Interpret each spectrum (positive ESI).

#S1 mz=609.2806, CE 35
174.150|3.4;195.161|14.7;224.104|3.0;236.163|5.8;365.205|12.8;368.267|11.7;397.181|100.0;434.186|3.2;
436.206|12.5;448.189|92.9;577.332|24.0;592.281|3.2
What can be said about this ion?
Tentatively Reserpine, COC(=O)C1C2CC3c4[nH]c5cc(OC)ccc5c4CCN3CC2CC(OC(=O)c2cc(OC)c(OC)c(OC)c2)C1OC (C33H40N2O9, [M+H]+). This scan alone may not settle the call. Retention time: 653 s.
Peak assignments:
  m/z 236.163 C14H22NO2+
  m/z 365.205 C19H29N2O5+
  m/z 397.181 C27H25O3+
  m/z 448.189 C30H26NO3+ (C3H15NO6 lost)
Candidates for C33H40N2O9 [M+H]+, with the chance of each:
  Reserpine, COC(=O)C1C2CC3c4[nH]c5cc(OC)ccc5c4CCN3CC2CC(OC(=O)c2cc(OC)c(OC)c(OC)c2)C1OC (58%)
  Methoserpidine, COC(=O)C1C2CC3c4[nH]c5ccc(OC)cc5c4CCN3CC2CC(OC(=O)c2cc(OC)c(OC)c(OC)c2)C1OC (21%)
  none of these (21%)

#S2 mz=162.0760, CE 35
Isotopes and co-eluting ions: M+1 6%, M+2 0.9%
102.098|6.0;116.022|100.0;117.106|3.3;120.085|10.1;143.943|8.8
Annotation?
Ion formula probably C6H12NO4+. This scan alone may not settle the call. Some main peaks are unassigned, so the spectrum may be mixed. Retention time: 654 s.

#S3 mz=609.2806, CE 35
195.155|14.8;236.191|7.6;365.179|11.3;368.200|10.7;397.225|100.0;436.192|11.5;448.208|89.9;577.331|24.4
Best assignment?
Tentatively Reserpine, COC(=O)C1C2CC3c4[nH]c5cc(OC)ccc5c4CCN3CC2CC(OC(=O)c2cc(OC)c(OC)c(OC)c2)C1OC (C33H40N2O9, [M+H]+). This scan alone may not settle the call. Retention time: 655 s.
Peak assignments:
  m/z 365.179 C16H29O9+
  m/z 368.200 C26H26NO+
  m/z 436.192 C22H30NO8+ (C11H11NO lost)
Candidates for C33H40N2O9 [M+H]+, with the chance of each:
  Reserpine, COC(=O)C1C2CC3c4[nH]c5cc(OC)ccc5c4CCN3CC2CC(OC(=O)c2cc(OC)c(OC)c(OC)c2)C1OC (51%)
  Methoserpidine, COC(=O)C1C2CC3c4[nH]c5ccc(OC)cc5c4CCN3CC2CC(OC(=O)c2cc(OC)c(OC)c(OC)c2)C1OC (8%)
  none of these (41%)

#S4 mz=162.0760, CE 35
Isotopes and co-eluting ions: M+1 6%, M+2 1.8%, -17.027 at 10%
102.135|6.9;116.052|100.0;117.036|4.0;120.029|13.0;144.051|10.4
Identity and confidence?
Ion formula probably C6H12NO4+. This scan alone may not settle the call. Some main peaks are unassigned, so the spectrum may be mixed. Retention time: 656 s.

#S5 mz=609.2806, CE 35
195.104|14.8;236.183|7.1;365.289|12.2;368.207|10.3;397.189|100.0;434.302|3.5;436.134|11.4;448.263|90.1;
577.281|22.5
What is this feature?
Tentatively Reserpine, COC(=O)C1C2CC3c4[nH]c5cc(OC)ccc5c4CCN3CC2CC(OC(=O)c2cc(OC)c(OC)c(OC)c2)C1OC (C33H40N2O9, [M+H]+). This scan alone may not settle the call. Retention time: 657 s.
Peak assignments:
  m/z 368.207 C19H30NO6+
  m/z 448.263 C32H34NO+ (CH7NO8 lost)
Candidates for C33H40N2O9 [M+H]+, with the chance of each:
  Reserpine, COC(=O)C1C2CC3c4[nH]c5cc(OC)ccc5c4CCN3CC2CC(OC(=O)c2cc(OC)c(OC)c(OC)c2)C1OC (68%)
  Methoserpidine, COC(=O)C1C2CC3c4[nH]c5ccc(OC)cc5c4CCN3CC2CC(OC(=O)c2cc(OC)c(OC)c(OC)c2)C1OC (12%)
  COC(=O)C1C2CC3c4[nH]c5cc(CO)ccc5c4CCN3CC2CC(OC(=O)c2cc(OC)c(OC)c(OC)c2)C1OC (3%)
  none of these (17%)

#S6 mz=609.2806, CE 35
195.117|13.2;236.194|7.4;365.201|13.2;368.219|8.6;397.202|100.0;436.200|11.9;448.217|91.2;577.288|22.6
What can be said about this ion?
Tentatively Reserpine, COC(=O)C1C2CC3c4[nH]c5cc(OC)ccc5c4CCN3CC2CC(OC(=O)c2cc(OC)c(OC)c(OC)c2)C1OC (C33H40N2O9, [M+H]+). This scan alone may not settle the call. Retention time: 658 s.
Peak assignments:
  m/z 195.117 C15H15+
  m/z 365.201 C26H25N2+
  m/z 397.202 C24H29O5+
Candidates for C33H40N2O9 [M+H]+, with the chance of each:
  Reserpine, COC(=O)C1C2CC3c4[nH]c5cc(OC)ccc5c4CCN3CC2CC(OC(=O)c2cc(OC)c(OC)c(OC)c2)C1OC (68%)
  Methoserpidine, COC(=O)C1C2CC3c4[nH]c5ccc(OC)cc5c4CCN3CC2CC(OC(=O)c2cc(OC)c(OC)c(OC)c2)C1OC (12%)
  COC(=O)C1C2CC3c4[nH]c5cc(CO)ccc5c4CCN3CC2CC(OC(=O)c2cc(OC)c(OC)c(OC)c2)C1OC (3%)
  none of these (17%)

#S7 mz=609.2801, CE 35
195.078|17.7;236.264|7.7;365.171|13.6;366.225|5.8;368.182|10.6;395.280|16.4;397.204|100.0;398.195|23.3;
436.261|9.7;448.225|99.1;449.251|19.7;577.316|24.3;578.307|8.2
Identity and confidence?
Ion formula probably C33H41N2O9+. Retention time: 660 s.
Peak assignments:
  m/z 195.078 C14H11O+
  m/z 365.171 C18H25N2O6+
  m/z 398.195 C23H28NO5+
  m/z 436.261 C31H34NO+ (C2H7NO8 lost)
Candidates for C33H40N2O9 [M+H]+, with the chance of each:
  Reserpine, COC(=O)C1C2CC3c4[nH]c5cc(OC)ccc5c4CCN3CC2CC(OC(=O)c2cc(OC)c(OC)c(OC)c2)C1OC (30%)
  Methoserpidine, COC(=O)C1C2CC3c4[nH]c5ccc(OC)cc5c4CCN3CC2CC(OC(=O)c2cc(OC)c(OC)c(OC)c2)C1OC (17%)
  none of these (53%)

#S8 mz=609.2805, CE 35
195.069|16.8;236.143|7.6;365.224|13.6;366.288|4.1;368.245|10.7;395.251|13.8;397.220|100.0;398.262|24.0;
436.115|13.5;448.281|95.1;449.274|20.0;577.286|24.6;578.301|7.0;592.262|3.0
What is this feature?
Tentatively Reserpine, COC(=O)C1C2CC3c4[nH]c5cc(OC)ccc5c4CCN3CC2CC(OC(=O)c2cc(OC)c(OC)c(OC)c2)C1OC (C33H40N2O9, [M+H]+). This scan alone may not settle the call. Retention time: 661 s.
Peak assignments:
  m/z 236.143 C17H18N+
  m/z 368.245 C20H34NO5+
  m/z 448.281 C29H38NO3+ (C4H3NO6 lost)
Candidates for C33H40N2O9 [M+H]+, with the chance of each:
  Reserpine, COC(=O)C1C2CC3c4[nH]c5cc(OC)ccc5c4CCN3CC2CC(OC(=O)c2cc(OC)c(OC)c(OC)c2)C1OC (50%)
  Methoserpidine, COC(=O)C1C2CC3c4[nH]c5ccc(OC)cc5c4CCN3CC2CC(OC(=O)c2cc(OC)c(OC)c(OC)c2)C1OC (18%)
  none of these (32%)

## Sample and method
Source given for the study: Cucurbita maxima
Instrument: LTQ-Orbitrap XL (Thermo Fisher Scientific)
Sample: treatment: raw; isolate: KDRI2022_SE67_CM0001; organism: Cucurbita maxima; tissue: fruit
Data set: LC-MS analysis of boiled squash
